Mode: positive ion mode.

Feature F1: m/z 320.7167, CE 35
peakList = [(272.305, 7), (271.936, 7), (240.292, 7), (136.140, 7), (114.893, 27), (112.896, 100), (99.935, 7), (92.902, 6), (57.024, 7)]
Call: Likely inorganic or metal-containing ion. RT 251 s.

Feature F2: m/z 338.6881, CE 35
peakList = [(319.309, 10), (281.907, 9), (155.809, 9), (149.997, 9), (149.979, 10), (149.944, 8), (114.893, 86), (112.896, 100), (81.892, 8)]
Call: Likely inorganic or metal-containing ion. RT 254 s.

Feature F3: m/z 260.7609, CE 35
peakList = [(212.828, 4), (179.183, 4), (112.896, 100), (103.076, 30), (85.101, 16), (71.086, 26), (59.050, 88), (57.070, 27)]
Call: Low-mass fragments fit 59.050 C3H7O+, 57.070 C4H9+. The spectrum may be mixed. RT 255 s.

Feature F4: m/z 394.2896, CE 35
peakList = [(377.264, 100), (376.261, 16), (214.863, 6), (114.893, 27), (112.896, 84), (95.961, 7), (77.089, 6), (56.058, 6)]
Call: Best ion formula, uncertain: C21H37N4O3+. What was isolated is the M+1 isotope of that ion. The spectrum may be mixed. RT 255 s.

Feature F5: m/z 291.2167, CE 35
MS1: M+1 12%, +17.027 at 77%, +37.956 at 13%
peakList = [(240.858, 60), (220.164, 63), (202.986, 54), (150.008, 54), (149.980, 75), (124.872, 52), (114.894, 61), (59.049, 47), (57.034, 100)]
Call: Best ion formula, uncertain: C15H31O5+. Some main peaks are unassigned, so the spectrum may be mixed. RT 255 s.

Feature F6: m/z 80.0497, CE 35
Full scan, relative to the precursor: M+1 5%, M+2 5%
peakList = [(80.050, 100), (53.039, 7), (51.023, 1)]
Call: The ion is C5H6N+. RT 256 s.
Peaks:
51.023 C4H3+
53.039 C4H5+
80.050 C5H6N+ precursor

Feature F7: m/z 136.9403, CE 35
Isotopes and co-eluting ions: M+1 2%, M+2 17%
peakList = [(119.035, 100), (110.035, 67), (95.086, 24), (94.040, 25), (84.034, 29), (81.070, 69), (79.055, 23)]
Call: No confident match or formula. RT 258 s.

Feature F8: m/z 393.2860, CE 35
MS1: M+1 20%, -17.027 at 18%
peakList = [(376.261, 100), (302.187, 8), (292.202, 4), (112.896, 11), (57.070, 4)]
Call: Tentatively CC(C)(C)C(=O)Nc1cc(NC(=O)C(C)(C)C)cc(NC(=O)C(C)(C)C)c1 or a related isomer (C21H33N3O3, [M+NH4]+). Likely class: Benzene and substituted derivatives. RT 259 s.
Peaks:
57.070 C4H9+
292.202 C16H26N3O2+
376.261 C21H34N3O3+
Possible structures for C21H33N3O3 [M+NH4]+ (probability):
CC(C)(C)C(=O)Nc1cc(NC(=O)C(C)(C)C)cc(NC(=O)C(C)(C)C)c1 (36%)
none of these (64%)

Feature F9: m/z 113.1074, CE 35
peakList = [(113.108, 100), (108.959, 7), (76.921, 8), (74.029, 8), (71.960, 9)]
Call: Ion C6H13N2+, likely [M+H]+ of C6H12N2; structure open. The spectrum may be mixed. RT 261 s.

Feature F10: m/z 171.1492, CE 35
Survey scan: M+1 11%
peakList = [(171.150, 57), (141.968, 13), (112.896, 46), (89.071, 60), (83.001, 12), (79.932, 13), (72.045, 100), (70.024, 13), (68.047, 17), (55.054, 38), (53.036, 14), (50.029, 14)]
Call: [M+H]+ of C9H18N2O; best candidate, uncertain: 3-Cyclohexyl-1,1-dimethylurea, CN(C)C(=O)NC1CCCCC1. A better scan would help confirm this. RT 262 s.
Peaks:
55.054 C4H7+
72.045 C3H6NO+
89.071 C3H9N2O+
171.150 C9H19N2O+ precursor
Possible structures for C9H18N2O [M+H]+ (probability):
3-Cyclohexyl-1,1-dimethylurea, CN(C)C(=O)NC1CCCCC1 (51%)
none of these (49%)

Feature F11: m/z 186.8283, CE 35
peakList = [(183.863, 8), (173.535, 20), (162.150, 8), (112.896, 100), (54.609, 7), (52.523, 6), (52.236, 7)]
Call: Likely inorganic or metal-containing ion. A better scan would help confirm this. RT 265 s.

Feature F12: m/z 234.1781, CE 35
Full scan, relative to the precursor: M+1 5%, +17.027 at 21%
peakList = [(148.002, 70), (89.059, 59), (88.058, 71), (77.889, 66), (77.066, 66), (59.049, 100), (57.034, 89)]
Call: The ion is C12H25O4+. What was isolated is the M+1 isotope of that ion. RT 266 s.

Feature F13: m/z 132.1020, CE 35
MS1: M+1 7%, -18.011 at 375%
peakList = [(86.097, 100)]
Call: Ion C6H14NO2+, likely [M+H]+ of C6H13NO2; structure open. RT 267 s.
Peaks:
86.097 C5H12N+
Possible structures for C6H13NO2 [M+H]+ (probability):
Leucine, CC(C)CC(N)C(=O)O (34%)
Isoleucine, CCC(C)C(N)C(=O)O (6%)
none of these (60%)

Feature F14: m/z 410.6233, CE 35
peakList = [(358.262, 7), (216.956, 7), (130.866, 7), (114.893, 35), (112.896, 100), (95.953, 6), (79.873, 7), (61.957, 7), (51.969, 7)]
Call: Likely inorganic or metal-containing ion. RT 268 s.

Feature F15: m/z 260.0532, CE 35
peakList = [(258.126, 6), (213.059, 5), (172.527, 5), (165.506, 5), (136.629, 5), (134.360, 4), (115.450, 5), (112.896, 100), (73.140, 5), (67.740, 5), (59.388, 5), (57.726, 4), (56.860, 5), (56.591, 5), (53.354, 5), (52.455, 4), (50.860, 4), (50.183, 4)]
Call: Best ion formula, uncertain: C8H15KNO6+. Another ion of the same compound would help confirm this. Some main peaks are unassigned, so the spectrum may be mixed. The spectrum may be mixed. RT 269 s.

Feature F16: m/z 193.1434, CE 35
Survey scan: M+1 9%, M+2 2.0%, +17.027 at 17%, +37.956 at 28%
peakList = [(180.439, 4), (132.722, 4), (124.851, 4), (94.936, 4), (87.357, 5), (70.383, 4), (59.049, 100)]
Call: The ion is C9H21O4+. RT 270 s.
Peaks:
59.049 C3H7O+

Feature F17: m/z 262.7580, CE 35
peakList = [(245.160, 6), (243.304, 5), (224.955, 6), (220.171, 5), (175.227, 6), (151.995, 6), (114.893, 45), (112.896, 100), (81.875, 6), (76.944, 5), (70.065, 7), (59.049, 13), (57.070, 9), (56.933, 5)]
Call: Low-mass fragments fit 59.049 C3H7O+, 57.070 C4H9+. RT 271 s.

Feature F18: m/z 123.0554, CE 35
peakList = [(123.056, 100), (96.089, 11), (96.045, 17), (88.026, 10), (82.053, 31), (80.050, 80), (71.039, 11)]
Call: [M+H]+ of C6H6N2O; best candidate, uncertain: Nicotinamide, NC(=O)c1cccnc1. The spectrum may be mixed. RT 271 s.
Peaks:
80.050 C5H6N+
96.045 C5H6NO+
123.056 C6H7N2O+ precursor
Possible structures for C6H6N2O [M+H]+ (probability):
Nicotinamide, NC(=O)c1cccnc1 (61%)
Isonicotinamide, NC(=O)c1ccncc1 (26%)
none of these (13%)

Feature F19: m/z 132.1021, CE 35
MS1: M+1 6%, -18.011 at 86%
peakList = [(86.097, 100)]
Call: Ion C6H14NO2+, likely [M+H]+ of C6H13NO2; structure open. Likely class: Carboxylic acids and derivatives. RT 272 s.
Peaks:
86.097 C5H12N+
Possible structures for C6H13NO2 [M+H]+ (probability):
Leucine, CC(C)CC(N)C(=O)O (47%)
Isoleucine, CCC(C)C(N)C(=O)O (12%)
Norleucine, CCCCC(N)C(=O)O (3%)
none of these (38%)

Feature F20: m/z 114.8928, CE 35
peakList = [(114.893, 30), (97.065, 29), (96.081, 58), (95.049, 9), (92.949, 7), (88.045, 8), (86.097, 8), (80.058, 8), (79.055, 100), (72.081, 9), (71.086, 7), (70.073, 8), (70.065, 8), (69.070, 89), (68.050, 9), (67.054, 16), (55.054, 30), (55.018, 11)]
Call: Unknown. The spectrum may be mixed. RT 272 s.

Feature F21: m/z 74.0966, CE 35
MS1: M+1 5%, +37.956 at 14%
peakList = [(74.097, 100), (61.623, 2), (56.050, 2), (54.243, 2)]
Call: Best ion formula, uncertain: C4H12N+. A better scan would help confirm this. RT 274 s.

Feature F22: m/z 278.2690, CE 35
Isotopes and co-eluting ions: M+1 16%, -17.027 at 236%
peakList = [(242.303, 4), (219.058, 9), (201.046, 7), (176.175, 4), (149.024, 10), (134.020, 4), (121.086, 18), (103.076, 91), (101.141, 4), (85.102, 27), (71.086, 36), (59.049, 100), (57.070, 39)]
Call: Tentatively 1-[2-(2-methoxyethoxy)ethoxy]decane, CCCCCCCCCCOCCOCCOC or a related isomer (C15H32O3, [M+NH4]+). Likely class: Organooxygen compounds. RT 274 s.
Peaks:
57.070 C4H9+
59.049 C3H7O+
71.086 C5H11+
85.102 C6H13+
103.076 C5H11O2+
121.086 C5H13O3+
Possible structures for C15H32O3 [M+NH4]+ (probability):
1-[2-(2-methoxyethoxy)ethoxy]decane, CCCCCCCCCCOCCOCCOC (52%)
2-(1-decoxypropan-2-yloxy)ethanol, CCCCCCCCCCOCC(C)OCCO (4%)
none of these (44%)

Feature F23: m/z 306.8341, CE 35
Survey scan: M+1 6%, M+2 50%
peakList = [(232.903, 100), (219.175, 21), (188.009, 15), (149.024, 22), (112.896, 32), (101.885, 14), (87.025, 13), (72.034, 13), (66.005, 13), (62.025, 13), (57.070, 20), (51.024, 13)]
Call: Likely inorganic or metal-containing ion. A better scan would help confirm this. RT 274 s.

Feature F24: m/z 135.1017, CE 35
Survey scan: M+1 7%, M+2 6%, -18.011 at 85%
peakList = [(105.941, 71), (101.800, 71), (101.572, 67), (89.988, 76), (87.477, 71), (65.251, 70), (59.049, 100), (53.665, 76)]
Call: Ion C6H15O3+, likely [M+H]+ of C6H14O3; structure open. Some main peaks are unassigned, so the spectrum may be mixed. RT 275 s.

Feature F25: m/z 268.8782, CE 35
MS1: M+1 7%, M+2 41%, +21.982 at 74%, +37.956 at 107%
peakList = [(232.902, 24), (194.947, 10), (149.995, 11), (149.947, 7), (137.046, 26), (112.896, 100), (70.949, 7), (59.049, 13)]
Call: Likely inorganic or metal-containing ion. RT 275 s.

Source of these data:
Sample origin: Vibrio cholerae
Acquired on: Thermo Fusion Orbitrap
Run details: genotype: wild type; strain: N16961 background; material: bacterial cells; method: hilic pos; sample source: Bacterial origin
Dataset: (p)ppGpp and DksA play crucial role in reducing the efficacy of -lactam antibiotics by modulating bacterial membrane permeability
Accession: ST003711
